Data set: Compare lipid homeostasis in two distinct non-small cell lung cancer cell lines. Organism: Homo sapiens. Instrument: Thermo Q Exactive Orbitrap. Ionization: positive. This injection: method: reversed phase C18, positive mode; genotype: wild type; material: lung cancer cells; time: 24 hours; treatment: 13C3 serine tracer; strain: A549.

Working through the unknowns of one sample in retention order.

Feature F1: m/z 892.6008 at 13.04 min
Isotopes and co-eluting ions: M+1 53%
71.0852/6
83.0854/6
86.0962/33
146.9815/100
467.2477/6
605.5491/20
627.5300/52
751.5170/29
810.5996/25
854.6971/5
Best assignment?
By mass alone: 86.0962 C5H12N+, 83.0854 C6H11+, 71.0852 C5H11+. Formula: undetermined. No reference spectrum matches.

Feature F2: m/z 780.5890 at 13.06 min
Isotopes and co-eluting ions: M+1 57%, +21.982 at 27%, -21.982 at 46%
57.0336/30 [C3H5O+]
57.0700/84 [C4H9+]
67.0543/15 [C5H7+]
71.0854/100 [C5H11+]
81.0696/18 [C6H9+]
85.1010/58 [C6H13+]
95.0853/16 [C7H11+]
104.1067/25 [C5H14NO+]
146.9815/24
639.5742/30
What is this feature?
Best ion formula, uncertain: C45H83NO7P+. Likely class: Glycerophospholipids. This scan alone may not settle the call. (p = 0.82)

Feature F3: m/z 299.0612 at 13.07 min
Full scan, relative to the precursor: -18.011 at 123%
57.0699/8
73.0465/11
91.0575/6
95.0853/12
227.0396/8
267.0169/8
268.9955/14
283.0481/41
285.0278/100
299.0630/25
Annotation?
By mass alone: 95.0853 C7H11+, 57.0699 C4H9+. Formula: undetermined. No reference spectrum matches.

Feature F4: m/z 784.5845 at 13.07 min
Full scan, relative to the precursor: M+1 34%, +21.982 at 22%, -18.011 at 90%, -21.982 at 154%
57.0701/21 [C4H9+]
71.0853/16 [C5H11+]
81.0698/20 [C6H9+]
86.0962/24 [C5H12N+]
93.0697/15 [C7H9+]
95.0855/21 [C7H11+]
109.1010/16 [C8H13+]
146.9816/60
184.0730/100 [C5H15NO4P+]
643.5640/54 [C42H75O4+]
Best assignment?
Best ion formula, uncertain: C44H83NO8P+. Likely class: Glycerophospholipids. This scan alone may not settle the call. (p = 0.85)

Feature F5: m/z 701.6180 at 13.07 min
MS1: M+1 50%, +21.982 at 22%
105.0698/23 [C8H9+]
117.0695/15 [C9H9+]
122.0960/4 [C8H12N+]
131.0852/17 [C10H11+]
145.1005/8 [C11H13+]
159.1159/4
355.2994/14 [C25H39O+]
384.3254/100 [C26H42NO+]
401.3522/54 [C26H45N2O+]
665.5933/11
Annotation?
Best ion formula, uncertain: C44H81N2O4+. Likely class: Fatty Acyls. (p = 0.67).
Structure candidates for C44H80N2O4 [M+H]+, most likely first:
- 0.47 CCCCCCC(O)CCCCCCCCCCC(=O)NCc1cccc(CNC(=O)CCCCCCCCCCC(O)CCCCCC)c1
- 0.53 other

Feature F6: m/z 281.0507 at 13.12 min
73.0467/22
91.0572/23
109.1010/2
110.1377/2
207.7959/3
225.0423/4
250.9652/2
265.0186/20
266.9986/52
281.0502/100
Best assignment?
Reads as siloxane background ion. (p = 0.95)

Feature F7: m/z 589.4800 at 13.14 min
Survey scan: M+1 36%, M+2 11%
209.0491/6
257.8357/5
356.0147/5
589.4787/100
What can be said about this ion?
The ion is C35H66NaO5+. Another ion of the same compound would help confirm this.

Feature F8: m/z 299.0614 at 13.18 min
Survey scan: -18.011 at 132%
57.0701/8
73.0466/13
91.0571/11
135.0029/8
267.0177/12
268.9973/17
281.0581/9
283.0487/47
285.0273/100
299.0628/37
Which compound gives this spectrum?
By mass alone: 57.0701 C4H9+. Formula: undetermined. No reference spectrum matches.

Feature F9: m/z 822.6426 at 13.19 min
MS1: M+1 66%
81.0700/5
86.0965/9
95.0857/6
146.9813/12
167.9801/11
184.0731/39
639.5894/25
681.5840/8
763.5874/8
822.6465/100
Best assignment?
By mass alone: 95.0857 C7H11+, 86.0965 C5H12N+, 81.0700 C6H9+. Formula: undetermined. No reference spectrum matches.

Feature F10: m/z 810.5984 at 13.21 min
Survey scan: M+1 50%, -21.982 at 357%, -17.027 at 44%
83.0853/7 [C6H11+]
86.0963/38 [C5H12N+]
95.0853/11 [C7H11+]
109.1011/6 [C8H13+]
146.9815/100 [C2H5NaO4P+]
184.0731/55
266.2745/8
605.5509/20 [C39H73O4+]
627.5293/39 [C39H72NaO4+]
751.5198/9
Identity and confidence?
Probably PC 36:1, C44H86NO8P, as [M+Na]+. Another ion of the same compound would help confirm this. (p = 0.84)

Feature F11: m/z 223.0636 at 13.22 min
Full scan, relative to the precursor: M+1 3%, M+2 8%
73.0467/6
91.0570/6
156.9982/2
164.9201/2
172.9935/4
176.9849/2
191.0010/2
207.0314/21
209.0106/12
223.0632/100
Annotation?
Reads as siloxane background ion. (p = 0.95)

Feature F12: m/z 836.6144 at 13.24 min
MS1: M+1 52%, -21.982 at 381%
69.0698/6 [C5H9+]
83.0853/7 [C6H11+]
86.0963/36 [C5H12N+]
95.0853/8 [C7H11+]
109.1010/6 [C8H13+]
146.9814/100 [C2H5NaO4P+]
184.0731/15
631.5665/17 [C41H75O4+]
653.5445/46
777.5332/11
What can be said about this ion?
C46H88NNaO8P+; most likely C46H88NO8P as [M+Na]+. No structure assigned. Likely class: Glycerophospholipids. (p = 0.87)

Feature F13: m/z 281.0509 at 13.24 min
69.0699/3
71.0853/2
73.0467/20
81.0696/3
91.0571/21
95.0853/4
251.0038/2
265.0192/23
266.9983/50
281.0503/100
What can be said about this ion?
Reads as siloxane background ion. (p = 0.95)

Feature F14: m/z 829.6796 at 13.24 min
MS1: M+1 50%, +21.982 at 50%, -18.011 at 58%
86.0963/8 [C5H12N+]
124.9999/3
184.0731/100 [C5H15NO4P+]
266.2755/4
Which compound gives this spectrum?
Best ion formula, uncertain: C47H94N2O7P+. (p = 0.64)

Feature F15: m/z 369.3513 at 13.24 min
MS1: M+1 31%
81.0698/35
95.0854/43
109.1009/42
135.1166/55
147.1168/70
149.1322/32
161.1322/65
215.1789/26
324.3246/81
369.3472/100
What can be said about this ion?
By mass alone: 161.1322 C12H17+, 149.1322 C11H17+, 147.1168 C11H15+, 135.1166 C10H15+, 109.1009 C8H13+, 95.0854 C7H11+, 81.0698 C6H9+. Formula: undetermined. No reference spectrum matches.

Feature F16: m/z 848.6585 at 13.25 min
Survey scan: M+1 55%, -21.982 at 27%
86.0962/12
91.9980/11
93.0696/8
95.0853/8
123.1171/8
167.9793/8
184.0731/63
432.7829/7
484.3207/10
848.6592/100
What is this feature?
By mass alone: 123.1171 C9H15+, 95.0853 C7H11+, 93.0696 C7H9+, 86.0962 C5H12N+. Formula: undetermined. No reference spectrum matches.

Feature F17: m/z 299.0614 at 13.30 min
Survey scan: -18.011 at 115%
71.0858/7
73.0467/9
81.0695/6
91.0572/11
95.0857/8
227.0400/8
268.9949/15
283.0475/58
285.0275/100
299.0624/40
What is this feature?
By mass alone: 95.0857 C7H11+, 81.0695 C6H9+, 71.0858 C5H11+. Formula: undetermined. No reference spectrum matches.

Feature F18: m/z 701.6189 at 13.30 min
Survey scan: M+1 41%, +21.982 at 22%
105.0697/17 [C8H9+]
117.0698/12 [C9H9+]
122.0968/4 [C8H12N+]
131.0855/20 [C10H11+]
145.1012/8 [C11H13+]
355.2974/15
367.2989/5 [C26H39O+]
384.3253/100 [C26H42NO+]
401.3524/38 [C26H45N2O+]
665.5955/7 [C44H77N2O2+ loss of 2 H2O]
Best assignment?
Best ion formula, uncertain: C44H81N2O4+. (p = 0.67).
Structure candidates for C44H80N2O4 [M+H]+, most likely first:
- 0.47 CCCCCCC(O)CCCCCCCCCCC(=O)NCc1cccc(CNC(=O)CCCCCCCCCCC(O)CCCCCC)c1
- 0.53 other

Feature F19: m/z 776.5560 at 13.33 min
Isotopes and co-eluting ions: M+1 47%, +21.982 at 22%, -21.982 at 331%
69.0697/19 [C5H9+]
81.0697/22 [C6H9+]
120.9659/100
164.0078/84 [C2H8NNaO4P+]
167.9794/18
184.0732/93
307.2996/25 [C21H39O+]
465.2377/24 [C23H39NaO6P+]
635.5388/38
733.5089/46
Annotation?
Best ion formula, uncertain: C43H80NNaO7P+. (p = 0.54)

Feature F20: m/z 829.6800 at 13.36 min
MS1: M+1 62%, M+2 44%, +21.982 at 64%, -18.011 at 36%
86.0964/10 [C5H12N+]
124.9999/3
184.0732/100 [C5H15NO4P+]
185.0768/2
264.2585/3
Which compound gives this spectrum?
Best ion formula, uncertain: C47H94N2O7P+. (p = 0.64)

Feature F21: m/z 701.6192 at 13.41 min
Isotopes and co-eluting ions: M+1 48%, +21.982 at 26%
91.9912/5
105.0697/22 [C8H9+]
117.0698/10 [C9H9+]
131.0855/19 [C10H11+]
145.1005/5 [C11H13+]
355.2988/16 [C25H39O+]
367.2986/6 [C26H39O+]
384.3250/100 [C26H42NO+]
401.3514/44 [C26H45N2O+]
665.5929/6
What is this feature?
Best ion formula, uncertain: C44H81N2O4+. Likely class: Fatty Acyls. (p = 0.67).
Structure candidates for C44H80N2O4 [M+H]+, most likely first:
- 0.47 CCCCCCC(O)CCCCCCCCCCC(=O)NCc1cccc(CNC(=O)CCCCCCCCCCC(O)CCCCCC)c1
- 0.53 other

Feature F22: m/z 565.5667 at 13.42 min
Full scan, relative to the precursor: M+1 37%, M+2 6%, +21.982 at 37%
95.0854/4 [C7H11+]
281.2950/20 [C18H37N2+]
282.2785/92 [C18H36NO+]
299.3039/15
309.3260/24 [C20H41N2+]
310.3094/100 [C20H40NO+]
311.2607/3
327.3365/18 [C20H43N2O+]
448.7184/3
484.0069/3
Best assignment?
[M+H]+ of C36H72N2O2; probably N-[2-(hexadecanoylamino)ethyl]octadecanamide, CCCCCCCCCCCCCCCCCC(=O)NCCNC(=O)CCCCCCCCCCCCCCC or a near isomer. Likely class: Fatty Acyls. (p = 0.73).
Structure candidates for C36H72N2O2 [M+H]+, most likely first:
- 0.73 N-[2-(hexadecanoylamino)ethyl]octadecanamide, CCCCCCCCCCCCCCCCCC(=O)NCCNC(=O)CCCCCCCCCCCCCCC
- 0.27 other

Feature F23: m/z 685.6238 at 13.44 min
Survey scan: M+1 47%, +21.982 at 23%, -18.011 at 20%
105.0697/51 [C8H9+]
117.0698/10 [C9H9+]
122.0959/6 [C8H12N+]
131.0852/10 [C10H11+]
355.2998/6 [C25H39O+]
384.3256/64 [C26H42NO+]
386.3410/100 [C26H44NO+]
401.3533/19 [C26H45N2O+]
403.3683/14 [C26H47N2O+]
483.3798/5
Which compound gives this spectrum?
Best ion formula, uncertain: C44H81N2O3+. (p = 0.67).
Structure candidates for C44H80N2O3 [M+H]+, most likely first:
- 0.15 CCCCCCCCCCCCCCCCCC(=O)NCc1cccc(CNC(=O)CCCCCCCCCCC(O)CCCCCC)c1
- 0.04 CCCCCCCCCCCCCCCCCC(=O)NCc1ccc(CNC(=O)CCCCCCCCCCC(O)CCCCCC)cc1 (in silico)
- 0.81 other

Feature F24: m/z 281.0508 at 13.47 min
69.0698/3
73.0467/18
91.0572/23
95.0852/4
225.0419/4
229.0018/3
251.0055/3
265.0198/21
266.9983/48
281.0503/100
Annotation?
Reads as siloxane background ion. (p = 0.95)

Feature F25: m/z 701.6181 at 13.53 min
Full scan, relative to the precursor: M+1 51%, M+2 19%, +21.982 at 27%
105.0696/22 [C8H9+]
117.0695/13 [C9H9+]
122.0961/4
131.0851/21 [C10H11+]
145.1013/8 [C11H13+]
355.2974/16
367.2982/6 [C26H39O+]
384.3254/100 [C26H42NO+]
401.3522/45 [C26H45N2O+]
665.5960/10 [C44H77N2O2+ loss of 2 H2O]
Identity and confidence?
Best ion formula, uncertain: C44H81N2O4+. (p = 0.67).
Structure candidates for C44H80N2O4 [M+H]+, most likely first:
- 0.47 CCCCCCC(O)CCCCCCCCCCC(=O)NCc1cccc(CNC(=O)CCCCCCCCCCC(O)CCCCCC)c1
- 0.53 other

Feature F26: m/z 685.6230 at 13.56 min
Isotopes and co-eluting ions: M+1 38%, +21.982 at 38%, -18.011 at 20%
105.0697/49 [C8H9+]
122.0966/5 [C8H12N+]
131.0854/14 [C10H11+]
145.1010/6 [C11H13+]
187.0541/5
355.2961/8 [C20H39N2O3+]
384.3236/50
386.3405/100 [C26H44NO+]
401.3535/12 [C26H45N2O+]
403.3674/8 [C26H47N2O+]
Best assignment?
Best ion formula, uncertain: C44H81N2O3+. (p = 0.67).
Structure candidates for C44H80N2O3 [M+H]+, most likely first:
- 0.15 CCCCCCCCCCCCCCCCCC(=O)NCc1cccc(CNC(=O)CCCCCCCCCCC(O)CCCCCC)c1
- 0.04 CCCCCCCCCCCCCCCCCC(=O)NCc1ccc(CNC(=O)CCCCCCCCCCC(O)CCCCCC)cc1 (in silico)
- 0.81 other

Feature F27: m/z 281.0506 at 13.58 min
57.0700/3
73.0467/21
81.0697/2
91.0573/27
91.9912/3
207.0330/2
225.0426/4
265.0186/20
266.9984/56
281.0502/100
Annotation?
Reads as siloxane background ion. (p = 0.95)

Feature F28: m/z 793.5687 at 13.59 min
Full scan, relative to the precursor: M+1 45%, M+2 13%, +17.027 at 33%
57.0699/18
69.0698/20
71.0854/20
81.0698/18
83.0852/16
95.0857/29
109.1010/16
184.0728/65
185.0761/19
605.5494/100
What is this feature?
By mass alone: 109.1010 C8H13+, 95.0857 C7H11+, 83.0852 C6H11+, 81.0698 C6H9+, 71.0854 C5H11+, 69.0698 C5H9+, 57.0699 C4H9+. Formula: undetermined. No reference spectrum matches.

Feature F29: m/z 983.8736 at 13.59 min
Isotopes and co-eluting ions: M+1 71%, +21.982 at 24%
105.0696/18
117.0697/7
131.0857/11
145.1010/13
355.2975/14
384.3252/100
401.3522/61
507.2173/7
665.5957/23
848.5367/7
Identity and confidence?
By mass alone: 145.1010 C11H13+, 131.0857 C10H11+, 117.0697 C9H9+, 105.0696 C8H9+. Formula: undetermined. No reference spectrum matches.

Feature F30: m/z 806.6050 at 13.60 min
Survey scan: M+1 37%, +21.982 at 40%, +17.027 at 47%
71.0853/76 [C5H11+]
79.0541/56 [C6H7+]
81.0694/61 [C6H9+]
85.1010/58 [C6H13+]
93.0702/72 [C7H9+]
184.0724/72 [C5H15NO4P+]
415.3188/100 [C27H43O3+]
624.1764/57
675.0571/55
696.4379/78
Annotation?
Best ion formula, uncertain: C47H85NO7P+. Likely class: Glycerophospholipids. This scan alone may not settle the call. (p = 0.88)

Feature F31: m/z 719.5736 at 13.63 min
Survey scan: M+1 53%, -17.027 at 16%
52.0025/8
109.1005/13 [C8H13+]
124.8498/10
169.8356/10
184.0736/11
275.1855/11
351.2293/100 [C22H32NaO2+]
576.1010/12
719.5709/68 [C49H76NaO2+ precursor]
Identity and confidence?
Probably CE 22:6, C49H76O2, as [M+Na]+. Another ion of the same compound would help confirm this. (p = 0.73)

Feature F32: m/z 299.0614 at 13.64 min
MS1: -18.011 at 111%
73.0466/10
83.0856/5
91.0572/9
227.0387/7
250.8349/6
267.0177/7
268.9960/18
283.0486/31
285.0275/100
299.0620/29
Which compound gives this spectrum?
By mass alone: 83.0856 C6H11+. Formula: undetermined. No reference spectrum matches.

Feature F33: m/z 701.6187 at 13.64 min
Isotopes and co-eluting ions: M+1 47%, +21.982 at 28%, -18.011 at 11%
105.0698/22 [C8H9+]
117.0696/16 [C9H9+]
122.0964/4
131.0854/20 [C10H11+]
145.1012/7 [C11H13+]
355.2970/15
367.3002/3
384.3252/100 [C26H42NO+]
401.3518/40 [C26H45N2O+]
665.6024/5
Identity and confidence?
Best ion formula, uncertain: C44H81N2O4+. Likely class: Fatty Acyls. (p = 0.67).
Structure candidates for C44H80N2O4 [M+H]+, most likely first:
- 0.47 CCCCCCC(O)CCCCCCCCCCC(=O)NCc1cccc(CNC(=O)CCCCCCCCCCC(O)CCCCCC)c1
- 0.53 other

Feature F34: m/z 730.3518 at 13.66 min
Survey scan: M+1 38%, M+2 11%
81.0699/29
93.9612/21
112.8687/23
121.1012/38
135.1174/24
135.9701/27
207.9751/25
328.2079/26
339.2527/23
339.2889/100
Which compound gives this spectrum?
By mass alone: 121.1012 C9H13+, 81.0699 C6H9+. Formula: undetermined. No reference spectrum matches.
